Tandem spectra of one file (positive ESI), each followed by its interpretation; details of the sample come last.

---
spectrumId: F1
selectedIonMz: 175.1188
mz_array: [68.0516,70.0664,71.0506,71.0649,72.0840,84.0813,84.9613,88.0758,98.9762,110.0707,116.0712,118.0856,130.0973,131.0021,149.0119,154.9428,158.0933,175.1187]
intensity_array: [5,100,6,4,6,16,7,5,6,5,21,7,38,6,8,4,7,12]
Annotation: Likely Arginine, NC(N)=NCCCC(N)C(=O)O (C6H14N4O2, [M+H]+). RT 16 s.

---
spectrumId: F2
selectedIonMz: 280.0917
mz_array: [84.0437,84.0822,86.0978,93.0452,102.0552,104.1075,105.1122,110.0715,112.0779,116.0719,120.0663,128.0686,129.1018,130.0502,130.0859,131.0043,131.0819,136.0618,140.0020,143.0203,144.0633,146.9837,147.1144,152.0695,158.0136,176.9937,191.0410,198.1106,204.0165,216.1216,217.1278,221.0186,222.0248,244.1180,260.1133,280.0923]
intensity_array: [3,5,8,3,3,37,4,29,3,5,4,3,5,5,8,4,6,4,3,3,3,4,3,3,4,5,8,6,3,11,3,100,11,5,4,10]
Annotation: Tentatively Glycero-3-phosphocholine, C[N+](C)(C)CCOP(=O)([O-])OCC(O)CO (C8H20NO6P, [M+Na]+). Likely class: Glycerophospholipids. RT 16 s.
Structure candidates for C8H20NO6P [M+Na]+, most likely first: 58% Glycero-3-phosphocholine, C[N+](C)(C)CCOP(=O)([O-])OCC(O)CO; 12% beta-glycerylphosphocholine, C[N+](C)(C)CCOP(=O)([O-])OC(CO)CO; 30% none of these
Peak assignments: m/z 104.1075 C5H14NO+; m/z 130.0502 C5H8NO3+; m/z 130.0859 C6H12NO2+; m/z 198.1106 C8H17NNaO3+; m/z 221.0186 C5H11NaO6P+; m/z 280.0923 precursor

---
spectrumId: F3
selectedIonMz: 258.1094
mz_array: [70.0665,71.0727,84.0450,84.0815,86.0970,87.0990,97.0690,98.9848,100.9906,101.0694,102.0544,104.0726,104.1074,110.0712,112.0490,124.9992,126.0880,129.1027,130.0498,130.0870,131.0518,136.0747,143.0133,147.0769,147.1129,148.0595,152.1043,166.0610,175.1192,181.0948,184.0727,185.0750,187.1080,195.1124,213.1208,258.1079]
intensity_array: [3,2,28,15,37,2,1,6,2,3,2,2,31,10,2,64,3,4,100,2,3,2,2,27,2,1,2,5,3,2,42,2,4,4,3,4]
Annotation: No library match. No formula scored well. Low-mass fragments fit 147.0769 C5H11N2O3+, 130.0498 C5H8NO3+, 110.0712 C5H8N3+, 104.1074 C5H14NO+, 86.0970 C5H12N+, 84.0815 C5H10N+, 84.0450 C4H6NO+. Possible markers: 104.1074 (choline), 84.0450 (glutamate or glutamine fragment). RT 21 s.

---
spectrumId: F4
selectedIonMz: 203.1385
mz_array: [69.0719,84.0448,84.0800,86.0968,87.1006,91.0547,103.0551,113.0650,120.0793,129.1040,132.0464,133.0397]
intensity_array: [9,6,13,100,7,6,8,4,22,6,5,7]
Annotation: Ion formula probably C9H19N2O3+. A better scan would help confirm this. RT 25 s.
Peak assignments: m/z 84.0448 C4H6NO+; m/z 84.0800 C5H10N+; m/z 86.0968 C5H12N+; m/z 91.0547 C7H7+; m/z 103.0551 C8H7+

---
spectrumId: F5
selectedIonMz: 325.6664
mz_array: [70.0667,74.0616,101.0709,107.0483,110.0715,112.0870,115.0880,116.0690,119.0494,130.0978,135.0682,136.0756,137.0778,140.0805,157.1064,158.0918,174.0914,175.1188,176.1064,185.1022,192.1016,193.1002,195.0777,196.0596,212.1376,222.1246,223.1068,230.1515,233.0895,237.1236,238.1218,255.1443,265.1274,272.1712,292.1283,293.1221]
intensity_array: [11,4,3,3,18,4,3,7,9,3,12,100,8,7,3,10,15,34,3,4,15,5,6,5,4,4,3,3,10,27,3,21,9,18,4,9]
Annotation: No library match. No formula scored well. Low-mass fragments fit 110.0715 C5H8N3+. Possible markers: 110.0715 (histidine immonium). RT 26 s.

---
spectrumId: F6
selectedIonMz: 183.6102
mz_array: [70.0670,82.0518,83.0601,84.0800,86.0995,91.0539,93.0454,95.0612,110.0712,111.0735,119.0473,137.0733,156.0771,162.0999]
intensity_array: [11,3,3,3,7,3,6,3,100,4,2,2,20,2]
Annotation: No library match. No formula scored well. RT 29 s.

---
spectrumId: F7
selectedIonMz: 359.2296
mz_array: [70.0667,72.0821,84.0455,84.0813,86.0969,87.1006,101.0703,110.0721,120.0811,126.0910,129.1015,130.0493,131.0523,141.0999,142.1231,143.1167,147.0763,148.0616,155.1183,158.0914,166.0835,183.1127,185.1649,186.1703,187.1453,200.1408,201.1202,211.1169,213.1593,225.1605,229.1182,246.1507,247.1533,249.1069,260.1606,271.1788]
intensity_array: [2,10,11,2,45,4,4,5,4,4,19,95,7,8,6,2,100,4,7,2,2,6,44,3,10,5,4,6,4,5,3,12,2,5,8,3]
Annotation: C16H31N4O5+; most likely C16H30N4O5 as [M+H]+. No structure assigned. Likely class: Polypeptides. RT 31 s.
Structure candidates for C16H30N4O5 [M+H]+, most likely first: 21% Val-Leu-Gln, CC(C)CC(NC(=O)C(N)C(C)C)C(=O)NC(CCC(N)=O)C(=O)O; 12% Val-Ile-Gln, CCC(C)C(NC(=O)C(N)C(C)C)C(=O)NC(CCC(N)=O)C(=O)O; 67% none of these
Peak assignments: m/z 84.0455 C4H6NO+; m/z 86.0969 C5H12N+; m/z 101.0703 C4H9N2O+; m/z 110.0721 C5H8N3+; m/z 129.1015 C6H13N2O+; m/z 130.0493 C5H8NO3+; m/z 142.1231 C8H16NO+; m/z 147.0763 C5H11N2O3+; m/z 155.1183 C8H15N2O+; m/z 183.1127 C9H15N2O2+; m/z 185.1649 C10H21N2O+; m/z 187.1453 C9H19N2O2+; m/z 225.1605 C12H21N2O2+; m/z 260.1606 C11H22N3O4+

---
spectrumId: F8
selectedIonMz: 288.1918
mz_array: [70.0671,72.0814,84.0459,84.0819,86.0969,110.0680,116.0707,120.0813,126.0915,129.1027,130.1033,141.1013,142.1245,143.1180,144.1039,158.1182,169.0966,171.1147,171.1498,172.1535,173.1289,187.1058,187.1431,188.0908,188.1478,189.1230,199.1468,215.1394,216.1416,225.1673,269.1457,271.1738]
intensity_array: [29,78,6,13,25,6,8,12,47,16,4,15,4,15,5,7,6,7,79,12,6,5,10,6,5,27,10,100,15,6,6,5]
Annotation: C13H26N3O4+; most likely C13H25N3O4 as [M+H]+. No structure assigned. RT 33 s.
Structure candidates for C13H25N3O4 [M+H]+, most likely first: 18% Val-Ala-Val, CC(NC(=O)C(N)C(C)C)C(=O)NC(C(=O)O)C(C)C; 10% Val-Val-Ala, CC(NC(=O)C(NC(=O)C(N)C(C)C)C(C)C)C(=O)O; 72% none of these
Peak assignments: m/z 72.0814 C4H10N+; m/z 86.0969 C5H12N+; m/z 116.0707 C5H10NO2+; m/z 120.0813 C8H10N+; m/z 126.0915 C7H12NO+; m/z 129.1027 C6H13N2O+; m/z 143.1180 C7H15N2O+; m/z 158.1182 C8H16NO2+; m/z 169.0966 C8H13N2O2+; m/z 171.1498 C9H19N2O+; m/z 173.1289 C8H17N2O2+; m/z 189.1230 C8H17N2O3+; m/z 215.1394 C10H19N2O3+

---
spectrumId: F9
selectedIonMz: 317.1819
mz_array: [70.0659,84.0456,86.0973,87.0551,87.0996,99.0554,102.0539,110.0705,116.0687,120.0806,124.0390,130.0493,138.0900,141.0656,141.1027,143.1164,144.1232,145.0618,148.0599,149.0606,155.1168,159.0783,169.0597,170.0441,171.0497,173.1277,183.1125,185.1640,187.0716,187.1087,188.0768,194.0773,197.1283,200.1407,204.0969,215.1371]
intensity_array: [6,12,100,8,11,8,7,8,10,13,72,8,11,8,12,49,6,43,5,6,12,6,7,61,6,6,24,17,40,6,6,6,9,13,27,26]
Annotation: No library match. No formula scored well. Low-mass fragments fit 141.1027 C7H13N2O+, 141.0656 C6H9N2O2+, 130.0493 C5H8NO3+, 120.0806 C8H10N+, 99.0554 C4H7N2O+, 87.0551 C3H7N2O+. RT 34 s.

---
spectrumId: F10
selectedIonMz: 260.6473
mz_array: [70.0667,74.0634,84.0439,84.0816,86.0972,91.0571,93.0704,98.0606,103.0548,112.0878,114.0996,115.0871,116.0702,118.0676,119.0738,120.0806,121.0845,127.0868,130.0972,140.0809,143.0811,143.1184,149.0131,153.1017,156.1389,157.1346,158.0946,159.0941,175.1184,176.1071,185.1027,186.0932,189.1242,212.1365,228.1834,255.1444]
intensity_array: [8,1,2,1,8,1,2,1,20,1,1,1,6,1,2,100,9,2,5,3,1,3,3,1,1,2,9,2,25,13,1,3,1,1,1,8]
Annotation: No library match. No formula scored well. RT 35 s.

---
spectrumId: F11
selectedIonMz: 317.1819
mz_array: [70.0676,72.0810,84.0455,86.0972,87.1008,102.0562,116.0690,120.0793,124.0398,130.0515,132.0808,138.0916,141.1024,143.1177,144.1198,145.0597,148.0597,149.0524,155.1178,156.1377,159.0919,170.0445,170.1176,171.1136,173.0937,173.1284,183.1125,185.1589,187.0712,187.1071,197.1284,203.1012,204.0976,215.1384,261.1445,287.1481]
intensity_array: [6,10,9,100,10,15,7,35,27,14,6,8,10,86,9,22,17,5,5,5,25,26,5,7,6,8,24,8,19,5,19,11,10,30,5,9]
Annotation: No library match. No formula scored well. Low-mass fragments fit 141.1024 C7H13N2O+, 138.0916 C8H12NO+, 132.0808 C9H10N+, 124.0398 C6H6NO2+, 86.0972 C5H12N+, 72.0810 C4H10N+. Possible markers: 86.0972 (leucine or isoleucine immonium). RT 36 s.

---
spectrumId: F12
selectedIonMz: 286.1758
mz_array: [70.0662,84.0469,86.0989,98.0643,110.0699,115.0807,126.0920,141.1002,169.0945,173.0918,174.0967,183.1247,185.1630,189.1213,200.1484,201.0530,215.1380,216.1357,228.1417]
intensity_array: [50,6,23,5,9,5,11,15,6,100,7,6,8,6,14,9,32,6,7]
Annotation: C13H24N3O4+; most likely C13H23N3O4 as [M+H]+. No structure assigned. A better scan would help confirm this. RT 38 s.
Structure candidates for C13H23N3O4 [M+H]+, most likely first: 25% Ala-Pro-Val, CC(N)C(=O)N1CCCC1C(=O)NC(C(=O)O)C(C)C; 75% none of these
Peak assignments: m/z 70.0662 C4H8N+; m/z 126.0920 C7H12NO+; m/z 173.0918 C7H13N2O3+

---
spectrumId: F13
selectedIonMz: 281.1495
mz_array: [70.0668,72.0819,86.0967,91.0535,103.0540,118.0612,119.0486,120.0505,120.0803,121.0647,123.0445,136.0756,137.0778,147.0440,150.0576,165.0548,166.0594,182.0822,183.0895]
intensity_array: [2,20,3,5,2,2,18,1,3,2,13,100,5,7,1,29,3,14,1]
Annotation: C14H21N2O4+; most likely C14H20N2O4 as [M+H]+. No structure assigned. Likely class: Carboxylic acids and derivatives. RT 38 s.
Structure candidates for C14H20N2O4 [M+H]+, most likely first: 30% Val-Tyr, CC(C)C(N)C(=O)NC(Cc1ccc(O)cc1)C(=O)O; 4% CCCC(N)C(=O)NC(Cc1ccc(O)cc1)C(=O)O; 66% none of these
Peak assignments: m/z 91.0535 C7H7+; m/z 119.0486 C8H7O+; m/z 123.0445 C7H7O2+; m/z 136.0756 C8H10NO+; m/z 147.0440 C9H7O2+; m/z 165.0548 C9H9O3+; m/z 182.0822 C9H12NO3+

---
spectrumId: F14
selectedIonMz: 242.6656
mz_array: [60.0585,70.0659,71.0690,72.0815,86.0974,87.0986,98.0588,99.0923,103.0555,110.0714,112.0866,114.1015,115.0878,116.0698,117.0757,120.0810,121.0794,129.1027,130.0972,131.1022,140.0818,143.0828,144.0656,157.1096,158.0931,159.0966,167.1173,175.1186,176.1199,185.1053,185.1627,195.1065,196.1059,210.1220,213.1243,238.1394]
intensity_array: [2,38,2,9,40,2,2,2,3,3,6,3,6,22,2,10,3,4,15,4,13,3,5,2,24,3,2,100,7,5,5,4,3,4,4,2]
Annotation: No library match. No formula scored well. RT 43 s.

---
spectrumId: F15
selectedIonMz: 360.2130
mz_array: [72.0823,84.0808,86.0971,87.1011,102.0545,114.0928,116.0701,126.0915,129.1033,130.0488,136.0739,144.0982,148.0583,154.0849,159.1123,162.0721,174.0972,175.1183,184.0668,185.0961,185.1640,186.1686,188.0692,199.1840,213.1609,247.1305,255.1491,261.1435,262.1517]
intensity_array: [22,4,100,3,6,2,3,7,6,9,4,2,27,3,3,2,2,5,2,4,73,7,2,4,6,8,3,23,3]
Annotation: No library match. No formula scored well. Low-mass fragments fit 126.0915 C7H12NO+, 102.0545 C4H8NO2+, 86.0971 C5H12N+. Possible markers: 86.0971 (leucine or isoleucine immonium). RT 44 s.

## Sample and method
Source given for the study: food metagenome
Instrument: maXis
Study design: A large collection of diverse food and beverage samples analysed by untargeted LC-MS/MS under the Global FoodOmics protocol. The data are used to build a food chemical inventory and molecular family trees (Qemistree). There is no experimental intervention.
Material: Unoaked sake
Method: dilution 1x
Data set: GFOP - subsets - Qemistree
Accession: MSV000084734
